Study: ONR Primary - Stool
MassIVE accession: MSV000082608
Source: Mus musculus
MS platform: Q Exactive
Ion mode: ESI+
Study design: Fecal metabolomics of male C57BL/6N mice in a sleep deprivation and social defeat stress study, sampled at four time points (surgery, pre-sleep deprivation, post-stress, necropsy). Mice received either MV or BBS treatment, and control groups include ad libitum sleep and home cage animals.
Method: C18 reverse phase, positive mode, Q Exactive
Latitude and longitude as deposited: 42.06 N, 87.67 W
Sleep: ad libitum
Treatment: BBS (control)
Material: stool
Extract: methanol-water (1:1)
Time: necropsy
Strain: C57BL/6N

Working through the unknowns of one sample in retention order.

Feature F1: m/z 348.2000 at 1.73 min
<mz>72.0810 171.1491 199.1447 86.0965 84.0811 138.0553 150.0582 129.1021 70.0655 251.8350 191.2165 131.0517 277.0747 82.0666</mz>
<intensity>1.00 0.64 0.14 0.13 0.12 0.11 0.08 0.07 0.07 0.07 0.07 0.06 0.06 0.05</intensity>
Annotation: Small ions: 171.1491 C9H19N2O+, 138.0553 C7H8NO2+, 129.1021 C6H13N2O+, 86.0965 C5H12N+, 84.0811 C5H10N+, 72.0810 C4H10N+, 70.0655 C4H8N+. No formula scored well. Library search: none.

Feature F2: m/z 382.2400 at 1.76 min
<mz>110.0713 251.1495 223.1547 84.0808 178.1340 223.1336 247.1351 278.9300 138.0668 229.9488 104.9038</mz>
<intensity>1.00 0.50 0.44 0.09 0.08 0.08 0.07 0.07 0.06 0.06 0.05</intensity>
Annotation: Small ions: 110.0713 C5H8N3+, 84.0808 C5H10N+. No formula scored well. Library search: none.

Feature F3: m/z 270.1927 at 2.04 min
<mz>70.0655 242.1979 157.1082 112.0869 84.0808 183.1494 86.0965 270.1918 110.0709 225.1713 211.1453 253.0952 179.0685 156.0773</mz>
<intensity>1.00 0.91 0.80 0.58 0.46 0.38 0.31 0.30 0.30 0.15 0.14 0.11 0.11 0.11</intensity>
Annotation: [M+H]+ of C12H23N5O2; a weak lead is cyclo(L-Leu-Arg), CC(C)CC1NC(=O)C(CCCNC(=N)N)NC1=O or something close to it. Likely class: Carboxylic acids and derivatives. Confidence 0.51.
Assigned peaks: 270.1918 precursor; 242.1979 C11H24N5O+ (CO lost); 225.1713 C11H21N4O+ (CH3NO lost); 183.1494 C10H19N2O+ (C2H5N3O lost); 157.1082 C6H13N4O+; 156.0773 C6H10N3O2+; 112.0869 C5H10N3+; 110.0709 C5H8N3+; 86.0965 C5H12N+; 84.0808 C5H10N+; 70.0655 C4H8N+
Possible structures for C12H23N5O2 [M+H]+ (probability): cyclo(L-Leu-Arg), CC(C)CC1NC(=O)C(CCCNC(=N)N)NC1=O 32%; CCC(C)C1NC(=O)C(CCCNC(=N)N)NC1=O (in silico) 5%; other 63%

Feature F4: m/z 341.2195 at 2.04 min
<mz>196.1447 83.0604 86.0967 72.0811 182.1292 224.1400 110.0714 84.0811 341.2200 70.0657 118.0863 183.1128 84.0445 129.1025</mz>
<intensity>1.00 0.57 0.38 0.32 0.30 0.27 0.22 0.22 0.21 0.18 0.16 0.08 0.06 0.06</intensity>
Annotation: Small ions: 129.1025 C6H13N2O+, 118.0863 C5H12NO2+, 110.0714 C5H8N3+, 86.0967 C5H12N+, 84.0811 C5H10N+, 84.0445 C4H6NO+, 83.0604 C4H7N2+, 72.0811 C4H10N+, 70.0657 C4H8N+. No formula scored well. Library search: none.

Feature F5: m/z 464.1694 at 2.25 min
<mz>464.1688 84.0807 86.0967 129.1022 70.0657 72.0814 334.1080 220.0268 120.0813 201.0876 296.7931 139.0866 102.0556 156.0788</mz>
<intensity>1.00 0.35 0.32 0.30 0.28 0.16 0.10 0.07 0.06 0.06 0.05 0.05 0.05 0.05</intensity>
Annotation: Small ions: 139.0866 C7H11N2O+, 129.1022 C6H13N2O+, 120.0813 C8H10N+, 102.0556 C4H8NO2+, 86.0967 C5H12N+, 84.0807 C5H10N+, 72.0814 C4H10N+, 70.0657 C4H8N+. Ranked ion formulas (unconfirmed): C18H30N3O9S+ (86% of fragment height). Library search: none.

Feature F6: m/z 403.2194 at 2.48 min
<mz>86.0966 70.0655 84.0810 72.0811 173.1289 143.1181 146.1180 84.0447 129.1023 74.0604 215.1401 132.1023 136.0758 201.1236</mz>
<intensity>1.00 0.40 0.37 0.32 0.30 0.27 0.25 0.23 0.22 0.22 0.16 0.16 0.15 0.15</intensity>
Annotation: C17H31N4O7+; most likely C17H30N4O7 as [M+H]+. No structure assigned. A better scan would help confirm this. Confidence 0.86.
Assigned peaks: 201.1236 C9H17N2O3+; 173.1289 C8H17N2O2+; 146.1180 C7H16NO2+; 143.1181 C7H15N2O+; 136.0758 C8H10NO+; 132.1023 C6H14NO2+; 129.1023 C6H13N2O+; 86.0966 C5H12N+; 84.0810 C5H10N+; 84.0447 C4H6NO+; 74.0604 C3H8NO+; 72.0811 C4H10N+; 70.0655 C4H8N+

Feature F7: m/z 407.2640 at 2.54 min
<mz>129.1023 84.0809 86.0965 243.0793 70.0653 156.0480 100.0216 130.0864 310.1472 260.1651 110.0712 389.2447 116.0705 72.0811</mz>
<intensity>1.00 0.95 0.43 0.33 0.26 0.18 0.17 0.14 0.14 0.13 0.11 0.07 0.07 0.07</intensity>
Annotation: C21H35N4O4+; most likely C21H34N4O4 as [M+H]+. No structure assigned. Likely class: Polypeptides. Confidence 0.93.
Assigned peaks: 260.1651 C16H22NO2+; 130.0864 C6H12NO2+; 129.1023 C6H13N2O+; 116.0705 C5H10NO2+; 110.0712 C5H8N3+; 86.0965 C5H12N+; 84.0809 C5H10N+; 72.0811 C4H10N+; 70.0653 C4H8N+
Possible structures for C21H34N4O4 [M+H]+ (probability): Lys-Leu-Phe, CC(C)CC(NC(=O)C(N)CCCCN)C(=O)NC(Cc1ccccc1)C(=O)O 17%; Lys-Ile-Phe, CCC(C)C(NC(=O)C(N)CCCCN)C(=O)NC(Cc1ccccc1)C(=O)O 12%; Leu-Lys-Phe, CC(C)CC(N)C(=O)NC(CCCCN)C(=O)NC(Cc1ccccc1)C(=O)O 5%; other 66%

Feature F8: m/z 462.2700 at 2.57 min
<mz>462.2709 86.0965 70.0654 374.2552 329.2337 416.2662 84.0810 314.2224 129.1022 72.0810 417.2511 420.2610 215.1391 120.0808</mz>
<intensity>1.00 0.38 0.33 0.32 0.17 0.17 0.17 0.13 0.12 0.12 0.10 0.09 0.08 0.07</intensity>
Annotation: Tentative composition C23H36N5O5+. A better scan would help confirm this. Confidence 0.78.
Assigned peaks: 462.2709 precursor; 420.2610 C21H34N5O4+ (C2H2O lost); 417.2511 C22H33N4O4+ (CH3NO lost); 416.2662 C22H34N5O3+ (CH2O2 lost); 374.2552 C20H32N5O2+ (C3H4O3 lost); 314.2224 C19H28N3O+; 215.1391 C10H19N2O3+; 129.1022 C6H13N2O+; 120.0808 C8H10N+; 86.0965 C5H12N+; 84.0810 C5H10N+; 72.0810 C4H10N+; 70.0654 C4H8N+

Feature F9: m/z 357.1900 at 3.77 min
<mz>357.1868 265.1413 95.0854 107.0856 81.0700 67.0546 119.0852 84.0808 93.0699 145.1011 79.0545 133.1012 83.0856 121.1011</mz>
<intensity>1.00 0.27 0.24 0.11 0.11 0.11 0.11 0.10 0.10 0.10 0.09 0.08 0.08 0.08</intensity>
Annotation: Small ions: 145.1011 C11H13+, 133.1012 C10H13+, 121.1011 C9H13+, 119.0852 C9H11+, 107.0856 C8H11+, 95.0854 C7H11+, 93.0699 C7H9+, 84.0808 C5H10N+, 83.0856 C6H11+, 81.0700 C6H9+, 79.0545 C6H7+, 67.0546 C5H7+. No formula scored well. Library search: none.

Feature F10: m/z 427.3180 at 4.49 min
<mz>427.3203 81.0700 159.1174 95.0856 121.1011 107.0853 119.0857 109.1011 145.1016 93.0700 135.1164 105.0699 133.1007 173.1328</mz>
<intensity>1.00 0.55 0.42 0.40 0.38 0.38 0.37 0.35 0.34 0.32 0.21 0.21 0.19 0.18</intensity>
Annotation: Small ions: 173.1328 C13H17+, 159.1174 C12H15+, 145.1016 C11H13+, 135.1164 C10H15+, 133.1007 C10H13+, 121.1011 C9H13+, 119.0857 C9H11+, 109.1011 C8H13+, 107.0853 C8H11+, 105.0699 C8H9+, 95.0856 C7H11+, 93.0700 C7H9+, 81.0700 C6H9+. Ranked ion formulas (unconfirmed): C23H43N2O5+ (100% of fragment height). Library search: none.

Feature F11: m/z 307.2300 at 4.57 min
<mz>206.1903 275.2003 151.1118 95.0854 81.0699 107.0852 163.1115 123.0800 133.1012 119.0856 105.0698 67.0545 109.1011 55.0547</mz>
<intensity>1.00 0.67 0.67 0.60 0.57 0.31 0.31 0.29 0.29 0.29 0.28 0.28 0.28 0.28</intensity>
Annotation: Small ions: 107.0852 C8H11+, 105.0698 C8H9+, 95.0854 C7H11+, 81.0699 C6H9+, 67.0545 C5H7+, 55.0547 C4H7+. No formula scored well. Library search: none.

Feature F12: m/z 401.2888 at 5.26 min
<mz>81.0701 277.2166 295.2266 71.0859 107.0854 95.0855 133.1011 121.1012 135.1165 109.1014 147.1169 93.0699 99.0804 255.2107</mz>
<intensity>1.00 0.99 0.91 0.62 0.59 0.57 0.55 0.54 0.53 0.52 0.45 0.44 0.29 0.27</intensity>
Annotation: Ranked ion formulas (unconfirmed): C22H41O6+ (92% of fragment height). The first would be C22H40O6 as [M+H]+. Under C22H41O6+: main product ions: 295.2266 C18H31O3+, 255.2107 C19H27+, 147.1169 C11H15+, 135.1165 C10H15+, 133.1011 C10H13+, 121.1012 C9H13+, 109.1014 C8H13+, 107.0854 C8H11+, 99.0804 C6H11O+, 95.0855 C7H11+, 93.0699 C7H9+, 81.0701 C6H9+, 71.0859 C5H11+. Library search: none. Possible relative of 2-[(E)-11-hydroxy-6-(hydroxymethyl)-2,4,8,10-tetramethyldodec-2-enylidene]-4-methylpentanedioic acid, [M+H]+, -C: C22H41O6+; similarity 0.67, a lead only.

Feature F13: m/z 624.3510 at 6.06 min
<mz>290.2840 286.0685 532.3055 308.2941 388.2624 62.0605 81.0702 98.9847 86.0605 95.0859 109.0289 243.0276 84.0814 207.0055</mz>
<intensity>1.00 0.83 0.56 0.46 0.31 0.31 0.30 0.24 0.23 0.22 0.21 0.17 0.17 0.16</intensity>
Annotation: Small ions: 109.0289 C6H5O2+, 95.0859 C7H11+, 86.0605 C4H8NO+, 84.0814 C5H10N+, 81.0702 C6H9+, 62.0605 C2H8NO+. No formula scored well. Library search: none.

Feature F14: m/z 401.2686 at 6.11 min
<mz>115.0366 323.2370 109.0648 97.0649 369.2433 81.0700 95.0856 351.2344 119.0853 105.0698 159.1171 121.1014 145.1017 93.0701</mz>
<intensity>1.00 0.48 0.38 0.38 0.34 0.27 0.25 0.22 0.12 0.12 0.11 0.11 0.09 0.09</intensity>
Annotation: C25H37O4+; most likely C25H36O4 as [M+H]+. No structure assigned. Likely class: Steroids and steroid derivatives. Confidence 0.91.
Assigned peaks: 369.2433 C24H33O3+ (CH4O lost); 323.2370 C23H31O+ (C2H6O3 lost); 159.1171 C12H15+; 145.1017 C11H13+; 121.1014 C9H13+; 119.0853 C9H11+; 109.0648 C7H9O+; 105.0698 C8H9+; 97.0649 C6H9O+; 95.0856 C7H11+; 93.0701 C7H9+; 81.0700 C6H9+
Possible structures for C25H36O4 [M+H]+ (probability): COC(=O)CCC(C)C1CCC2C3CCC4=CC(=O)CCC4(C)C3CC(=O)C12C (in silico) 13%; COC(=O)CCCC1CCC2C3CCC4(C)CC(=O)C=CC4(C)C3CC(=O)C12C 4%; COC(=O)CCC(C)C1CCC2C3C(=O)CC4=CC(=O)CCC4(C)C3CCC12C 4%; other 79%

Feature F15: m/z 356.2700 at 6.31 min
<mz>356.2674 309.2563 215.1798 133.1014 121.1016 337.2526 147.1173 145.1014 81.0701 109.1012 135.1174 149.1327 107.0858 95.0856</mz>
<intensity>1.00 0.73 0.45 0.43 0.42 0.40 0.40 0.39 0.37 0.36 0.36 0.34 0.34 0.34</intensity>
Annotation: Small ions: 149.1327 C11H17+, 147.1173 C11H15+, 145.1014 C11H13+, 135.1174 C10H15+, 133.1014 C10H13+, 121.1016 C9H13+, 109.1012 C8H13+, 107.0858 C8H11+, 95.0856 C7H11+, 81.0701 C6H9+. No formula scored well. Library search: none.

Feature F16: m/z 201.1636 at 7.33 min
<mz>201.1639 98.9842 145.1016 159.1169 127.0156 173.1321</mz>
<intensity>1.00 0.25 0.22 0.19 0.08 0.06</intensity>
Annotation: Ion formula C15H21+; adduct and structure open. Confidence 0.98.
Assigned peaks: 201.1639 precursor; 173.1321 C13H17+ (C2H4 lost); 159.1169 C12H15+ (C3H6 lost); 145.1016 C11H13+ (C4H8 lost)
